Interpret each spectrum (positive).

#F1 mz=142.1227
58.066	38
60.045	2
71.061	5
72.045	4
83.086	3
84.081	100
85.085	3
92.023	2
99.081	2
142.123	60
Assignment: Likely formula C8H15NO ([M+H]+, ion C8H16NO+). Confidence 0.72. Eluted at 2.7 min.
Annotated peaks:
  142.123 precursor
  84.081 C5H10N+ (loss of C3H6O)
  58.066 C3H8N+ (loss of C5H8O)

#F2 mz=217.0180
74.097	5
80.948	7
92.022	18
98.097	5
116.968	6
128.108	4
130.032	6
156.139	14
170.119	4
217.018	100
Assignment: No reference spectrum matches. Formula: undetermined. Eluted at 2.8 min.

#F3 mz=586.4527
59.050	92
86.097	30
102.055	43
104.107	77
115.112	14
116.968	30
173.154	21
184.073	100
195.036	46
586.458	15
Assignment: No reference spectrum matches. Formula: undetermined. Fragments with one fitting formula: 173.154 C10H21O2+, 115.112 C7H15O+, 104.107 C5H14NO+, 102.055 C4H8NO2+, 86.097 C5H12N+. Often a marker: 104.107 (choline); isomers are possible. Eluted at 2.8 min.

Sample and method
Organism: Homo sapiens
MS platform: Q-Exactive MS
Study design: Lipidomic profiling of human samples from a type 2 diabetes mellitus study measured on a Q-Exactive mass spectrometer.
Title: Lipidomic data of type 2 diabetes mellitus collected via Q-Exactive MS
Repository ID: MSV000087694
